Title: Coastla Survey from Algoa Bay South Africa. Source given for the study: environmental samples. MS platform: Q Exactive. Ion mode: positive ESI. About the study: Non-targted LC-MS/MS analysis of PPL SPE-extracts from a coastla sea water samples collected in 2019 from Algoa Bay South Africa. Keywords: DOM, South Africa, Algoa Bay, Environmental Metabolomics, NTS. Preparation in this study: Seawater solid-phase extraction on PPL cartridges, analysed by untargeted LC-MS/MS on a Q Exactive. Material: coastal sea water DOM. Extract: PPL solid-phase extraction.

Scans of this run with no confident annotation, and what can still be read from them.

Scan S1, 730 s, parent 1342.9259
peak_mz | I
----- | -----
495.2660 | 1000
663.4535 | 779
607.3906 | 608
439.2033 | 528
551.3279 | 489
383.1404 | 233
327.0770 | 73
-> The ion is C84H130NO8P2+. This ion alone may not settle the call. Much of the strong signal is not assigned to this ion.

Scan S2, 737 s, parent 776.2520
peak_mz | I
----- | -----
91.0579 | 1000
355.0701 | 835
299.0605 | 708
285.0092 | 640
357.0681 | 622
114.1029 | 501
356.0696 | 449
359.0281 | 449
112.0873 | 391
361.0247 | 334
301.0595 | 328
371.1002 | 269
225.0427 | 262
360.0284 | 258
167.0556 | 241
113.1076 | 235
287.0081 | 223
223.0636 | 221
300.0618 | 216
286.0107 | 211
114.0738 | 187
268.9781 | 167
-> Likely siloxane background ion. (p = 0.95)

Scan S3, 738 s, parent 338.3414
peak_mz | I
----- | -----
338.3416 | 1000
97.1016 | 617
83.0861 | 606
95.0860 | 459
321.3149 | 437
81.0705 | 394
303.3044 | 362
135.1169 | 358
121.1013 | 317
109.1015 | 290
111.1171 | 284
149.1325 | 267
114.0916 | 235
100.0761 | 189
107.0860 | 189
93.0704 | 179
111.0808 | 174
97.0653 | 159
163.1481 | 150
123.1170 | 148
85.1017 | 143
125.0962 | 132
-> C22H44NO+; most likely C22H43NO as [M+H]+. No structure assigned. (p = 0.98).
Peaks:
- 81.0705 = C6H9+
- 83.0861 = C6H11+
- 85.1017 = C6H13+
- 93.0704 = C7H9+
- 95.0860 = C7H11+
- 97.0653 = C6H9O+
- 97.1016 = C7H13+
- 100.0761 = C5H10NO+
- 107.0860 = C8H11+
- 109.1015 = C8H13+
- 111.0808 = C7H11O+
- 111.1171 = C8H15+
- 114.0916 = C6H12NO+
- 121.1013 = C9H13+
- 123.1170 = C9H15+
- 125.0962 = C8H13O+
- 135.1169 = C10H15+
- 149.1325 = C11H17+
- 163.1481 = C12H19+
- 303.3044 = C22H39+ (H2O + NH3 lost)
- 321.3149 = C22H41O+ (NH3 lost)
- 338.3416 = C22H44NO+ (precursor)

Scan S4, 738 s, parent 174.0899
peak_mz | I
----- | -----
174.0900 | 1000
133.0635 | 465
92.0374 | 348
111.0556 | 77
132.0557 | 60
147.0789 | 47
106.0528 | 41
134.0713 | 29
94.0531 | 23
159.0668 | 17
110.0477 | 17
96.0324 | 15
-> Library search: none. No formula scored well. Precursor loses HCN to 147.0789. By mass alone: 134.0713 C7H8N3+, 132.0557 C7H6N3+.

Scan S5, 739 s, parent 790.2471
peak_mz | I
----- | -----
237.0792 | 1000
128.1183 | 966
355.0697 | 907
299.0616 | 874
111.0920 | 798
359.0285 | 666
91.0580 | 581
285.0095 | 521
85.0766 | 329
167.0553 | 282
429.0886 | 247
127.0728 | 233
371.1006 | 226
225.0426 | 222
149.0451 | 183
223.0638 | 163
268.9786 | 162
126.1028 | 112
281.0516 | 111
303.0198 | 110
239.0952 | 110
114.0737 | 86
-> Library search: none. No formula scored well. By mass alone: 149.0451 C5H9O5+, 128.1183 C6H14N3+, 126.1028 C6H12N3+, 111.0920 C6H11N2+, 85.0766 C4H9N2+.

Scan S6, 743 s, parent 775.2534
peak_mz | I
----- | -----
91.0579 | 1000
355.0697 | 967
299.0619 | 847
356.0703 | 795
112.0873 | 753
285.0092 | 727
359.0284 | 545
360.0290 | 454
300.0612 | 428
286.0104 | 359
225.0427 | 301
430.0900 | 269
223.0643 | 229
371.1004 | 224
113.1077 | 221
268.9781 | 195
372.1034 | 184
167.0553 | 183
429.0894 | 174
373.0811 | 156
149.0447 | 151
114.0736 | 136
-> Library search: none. No formula scored well. By mass alone: 149.0447 C5H9O5+, 113.1077 C6H13N2+, 112.0873 C5H10N3+.

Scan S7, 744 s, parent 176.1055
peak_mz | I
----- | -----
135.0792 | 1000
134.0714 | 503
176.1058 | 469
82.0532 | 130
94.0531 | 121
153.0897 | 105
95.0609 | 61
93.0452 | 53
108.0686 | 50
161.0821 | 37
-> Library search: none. No formula scored well. By mass alone: 134.0714 C7H8N3+.

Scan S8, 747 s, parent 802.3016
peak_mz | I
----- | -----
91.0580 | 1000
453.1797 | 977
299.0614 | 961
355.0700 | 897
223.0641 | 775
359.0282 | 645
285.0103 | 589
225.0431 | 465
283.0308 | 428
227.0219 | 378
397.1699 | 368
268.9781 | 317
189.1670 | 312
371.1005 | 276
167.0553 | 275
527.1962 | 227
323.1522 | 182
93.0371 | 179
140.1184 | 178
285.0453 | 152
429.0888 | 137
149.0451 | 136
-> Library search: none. No formula scored well. By mass alone: 149.0451 C5H9O5+, 140.1184 C7H14N3+.

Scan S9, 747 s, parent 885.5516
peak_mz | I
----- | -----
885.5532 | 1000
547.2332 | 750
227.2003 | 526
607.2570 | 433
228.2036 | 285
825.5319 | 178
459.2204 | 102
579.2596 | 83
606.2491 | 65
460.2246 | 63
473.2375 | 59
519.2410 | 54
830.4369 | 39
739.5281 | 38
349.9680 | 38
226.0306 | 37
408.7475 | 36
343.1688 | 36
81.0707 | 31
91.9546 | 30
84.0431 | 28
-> C55H73N4O6+; most likely C55H72N4O6 as [M+H]+. No structure assigned. Likely class: Tetrapyrroles and derivatives. (p = 0.92).
Chance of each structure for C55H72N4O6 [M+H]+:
- Pheophytin-b, C=Cc1c(C)c2cc3nc(c4c5[nH]c(cc6nc(cc1[nH]2)C(C=O)=C6CC)c(C)c5C(=O)C4C(=O)OC)C(CCC(=O)OCC=C(C)CCCC(C)CCCC(C)CCCC(C)C)C3C 30%
- CCC1=C(C)c2cc3[nH]c(cc4nc(c5c6[nH]c(cc1n2)c(C)c6C(O)=C5C(=O)OC)C(CCC(=O)OCC=C(C)CCCC(C)CCCC(C)CCCC(C)C)=C4C)c(C)c3C(C)=O 7%
- C=CC1=C(C)C2=NC1=CC1=NC(=CC3=NC4=C(C5=NC(=C2)C(C)C5CCC(=O)OCC=C(C)CCCC(C)CCCC(C)CCCC(C)C)C(O)(C(=O)OC)C(=O)C4=C3C)C(CC)=C1C 7%
- C=CC1=C(C=O)c2cc3[nH]c(c4c5[nH]c(cc6nc(cc1n2)C(C)=C6CC)c(C)c5C(O)=C4C(=O)OC)C(CCC(=O)OCC=C(C)CCCC(C)CCCC(C)CCCC(C)C)C3C 5%
- other 51%
Peaks:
- 81.0707 = C6H9+
- 227.2003 = C14H27O2+
- 460.2246 = C27H30N3O4+
- 519.2410 = C32H31N4O3+
- 607.2570 = C35H35N4O6+
- 825.5319 = C53H69N4O4+ (C2H4O2 lost)
- 885.5532 = C55H73N4O6+ (precursor)

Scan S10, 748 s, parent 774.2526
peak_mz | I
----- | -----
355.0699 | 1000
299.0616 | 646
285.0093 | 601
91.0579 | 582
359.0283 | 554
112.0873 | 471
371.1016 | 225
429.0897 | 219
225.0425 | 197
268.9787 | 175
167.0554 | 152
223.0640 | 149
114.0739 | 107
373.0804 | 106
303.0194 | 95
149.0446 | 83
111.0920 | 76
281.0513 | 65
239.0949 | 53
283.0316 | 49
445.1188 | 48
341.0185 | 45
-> Likely siloxane background ion. (p = 0.95)

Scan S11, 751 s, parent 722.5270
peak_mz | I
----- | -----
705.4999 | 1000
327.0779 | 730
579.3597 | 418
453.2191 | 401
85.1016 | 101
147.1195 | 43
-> Ion formula probably C45H73NO4P+. (p = 0.51).
Chance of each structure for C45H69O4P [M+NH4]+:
- tris(4-nonylphenyl) phosphate, CCCCCCCCCc1ccc(OP(=O)(Oc2ccc(CCCCCCCCC)cc2)Oc2ccc(CCCCCCCCC)cc2)cc1 20%
- tris(2-nonylphenyl) phosphate, CCCCCCCCCc1ccccc1OP(=O)(Oc1ccccc1CCCCCCCCC)Oc1ccccc1CCCCCCCCC 5%
- (3-nonylphenyl) bis(4-nonylphenyl) phosphate, CCCCCCCCCc1ccc(OP(=O)(Oc2ccc(CCCCCCCCC)cc2)Oc2cccc(CCCCCCCCC)c2)cc1 3%
- CC(C)CCCCCCc1ccc(OP(=O)(Oc2ccc(CCCCCCC(C)C)cc2)Oc2ccc(CCCCCCC(C)C)cc2)cc1 (in silico) 3%
- other 69%
Peaks:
- 85.1016 = C6H13+
- 327.0779 = C18H16O4P+
- 453.2191 = C27H34O4P+
- 579.3597 = C36H52O4P+

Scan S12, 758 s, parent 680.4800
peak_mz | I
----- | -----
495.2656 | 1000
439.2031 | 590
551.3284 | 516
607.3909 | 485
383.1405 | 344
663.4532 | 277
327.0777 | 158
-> [M+NH4]+ of C42H63O4P, probably Tris(2,4-di-tert-butylphenyl)phosphate, CC(C)(C)c1ccc(OP(=O)(Oc2ccc(C(C)(C)C)cc2C(C)(C)C)Oc2ccc(C(C)(C)C)cc2C(C)(C)C)c(C(C)(C)C)c1. Likely class: Organic phosphoric acids and derivatives. (p = 0.84).
Chance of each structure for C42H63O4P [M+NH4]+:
- Tris(2,4-di-tert-butylphenyl)phosphate, CC(C)(C)c1ccc(OP(=O)(Oc2ccc(C(C)(C)C)cc2C(C)(C)C)Oc2ccc(C(C)(C)C)cc2C(C)(C)C)c(C(C)(C)C)c1 84%
- other 16%
Peaks:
- 383.1405 = C22H24O4P+
- 439.2031 = C26H32O4P+
- 495.2656 = C30H40O4P+
- 551.3284 = C34H48O4P+
- 607.3909 = C38H56O4P+ (C4H11N lost)
- 663.4532 = C42H64O4P+ (NH3 lost)

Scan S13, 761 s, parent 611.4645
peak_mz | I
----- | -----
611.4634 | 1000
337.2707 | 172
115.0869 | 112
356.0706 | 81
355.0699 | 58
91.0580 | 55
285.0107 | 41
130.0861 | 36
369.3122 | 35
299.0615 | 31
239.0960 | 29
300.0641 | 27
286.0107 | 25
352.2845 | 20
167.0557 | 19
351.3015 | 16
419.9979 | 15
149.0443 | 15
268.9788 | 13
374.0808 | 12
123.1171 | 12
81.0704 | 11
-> The ion is C37H64NaO5+. This ion alone may not settle the call.

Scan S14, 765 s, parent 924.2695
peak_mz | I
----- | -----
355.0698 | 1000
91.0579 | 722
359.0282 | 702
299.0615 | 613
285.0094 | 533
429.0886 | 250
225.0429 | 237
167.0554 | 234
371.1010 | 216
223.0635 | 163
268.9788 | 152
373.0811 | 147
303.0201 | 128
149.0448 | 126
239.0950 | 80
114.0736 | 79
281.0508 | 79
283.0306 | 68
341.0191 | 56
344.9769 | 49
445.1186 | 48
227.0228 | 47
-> Likely siloxane background ion. (p = 0.95)

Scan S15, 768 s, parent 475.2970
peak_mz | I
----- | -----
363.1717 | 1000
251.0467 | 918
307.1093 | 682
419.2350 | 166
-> Tentatively bis(2,4-ditert-butylphenyl) hydrogen phosphate, CC(C)(C)c1ccc(OP(=O)(O)Oc2ccc(C(C)(C)C)cc2C(C)(C)C)c(C(C)(C)C)c1 (C28H43O4P, [M+H]+). Likely class: Organic phosphoric acids and derivatives. (p = 0.59).
Chance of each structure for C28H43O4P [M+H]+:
- bis(2,4-ditert-butylphenyl) hydrogen phosphate, CC(C)(C)c1ccc(OP(=O)(O)Oc2ccc(C(C)(C)C)cc2C(C)(C)C)c(C(C)(C)C)c1 59%
- other 41%
Peaks:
- 251.0467 = C12H12O4P+
- 307.1093 = C16H20O4P+
- 363.1717 = C20H28O4P+
- 419.2350 = C24H36O4P+ (C4H8 lost)

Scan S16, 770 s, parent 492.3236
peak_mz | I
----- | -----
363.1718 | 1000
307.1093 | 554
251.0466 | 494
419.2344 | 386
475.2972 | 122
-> Tentatively bis(2,4-ditert-butylphenyl) hydrogen phosphate, CC(C)(C)c1ccc(OP(=O)(O)Oc2ccc(C(C)(C)C)cc2C(C)(C)C)c(C(C)(C)C)c1 (C28H43O4P, [M+NH4]+). (p = 0.64).
Chance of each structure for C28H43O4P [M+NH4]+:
- bis(2,4-ditert-butylphenyl) hydrogen phosphate, CC(C)(C)c1ccc(OP(=O)(O)Oc2ccc(C(C)(C)C)cc2C(C)(C)C)c(C(C)(C)C)c1 64%
- bis(2,6-ditert-butylphenyl) hydrogen phosphate, CC(C)(C)c1cccc(C(C)(C)C)c1OP(=O)(O)Oc1c(C(C)(C)C)cccc1C(C)(C)C 4%
- bis(3,5-ditert-butylphenyl) hydrogen phosphate, CC(C)(C)c1cc(OP(=O)(O)Oc2cc(C(C)(C)C)cc(C(C)(C)C)c2)cc(C(C)(C)C)c1 3%
- other 29%
Peaks:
- 251.0466 = C12H12O4P+
- 307.1093 = C16H20O4P+
- 363.1718 = C20H28O4P+
- 419.2344 = C24H36O4P+ (C4H11N lost)
- 475.2972 = C28H44O4P+ (NH3 lost)

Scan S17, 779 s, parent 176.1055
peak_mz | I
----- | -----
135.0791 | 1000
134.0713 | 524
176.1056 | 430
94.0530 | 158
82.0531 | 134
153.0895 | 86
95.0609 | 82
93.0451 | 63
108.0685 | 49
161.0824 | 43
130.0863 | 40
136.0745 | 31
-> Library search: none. No formula scored well. By mass alone: 134.0713 C7H8N3+.

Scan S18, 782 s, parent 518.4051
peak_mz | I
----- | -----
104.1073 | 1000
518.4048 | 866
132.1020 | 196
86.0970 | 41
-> [M+H]+ of C28H55NO7; a weak lead is LDGCC 18:0, CCCCCCCCCCCCCCCCCC(=O)OCC(O)COC(OCC[N+](C)(C)C)C(=O)[O-] or something close to it. (p = 0.51).
Chance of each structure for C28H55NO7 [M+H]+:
- LDGCC 18:0, CCCCCCCCCCCCCCCCCC(=O)OCC(O)COC(OCC[N+](C)(C)C)C(=O)[O-] 46%
- other 54%
Peaks:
- 86.0970 = C5H12N+
- 104.1073 = C5H14NO+
- 132.1020 = C6H14NO2+
- 518.4048 = C28H56NO7+ (precursor)

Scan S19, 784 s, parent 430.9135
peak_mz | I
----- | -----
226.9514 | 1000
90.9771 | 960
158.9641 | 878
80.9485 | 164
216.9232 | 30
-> Reads as salt cluster ion (C6H6O12Na7+). (p = 0.84)

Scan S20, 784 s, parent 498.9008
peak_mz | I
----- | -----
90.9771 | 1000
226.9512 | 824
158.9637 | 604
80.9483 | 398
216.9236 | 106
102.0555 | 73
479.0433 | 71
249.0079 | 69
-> Reads as salt cluster ion (C7H3O10F6Na6+). (p = 0.96)

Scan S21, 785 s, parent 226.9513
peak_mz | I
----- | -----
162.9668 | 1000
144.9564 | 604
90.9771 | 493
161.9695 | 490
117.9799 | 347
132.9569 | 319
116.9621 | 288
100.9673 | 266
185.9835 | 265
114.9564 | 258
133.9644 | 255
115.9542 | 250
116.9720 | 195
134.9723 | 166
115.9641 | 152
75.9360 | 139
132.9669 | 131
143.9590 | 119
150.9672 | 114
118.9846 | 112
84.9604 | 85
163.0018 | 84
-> Likely inorganic or metal-containing ion. (p = 0.80)

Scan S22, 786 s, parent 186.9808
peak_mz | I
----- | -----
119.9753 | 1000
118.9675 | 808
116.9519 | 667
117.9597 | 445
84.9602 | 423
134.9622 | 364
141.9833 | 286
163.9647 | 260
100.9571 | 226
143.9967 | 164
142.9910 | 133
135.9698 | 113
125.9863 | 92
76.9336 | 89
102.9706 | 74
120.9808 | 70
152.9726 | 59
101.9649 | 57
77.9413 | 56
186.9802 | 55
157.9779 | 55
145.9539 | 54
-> Likely inorganic or metal-containing ion. (p = 0.80)
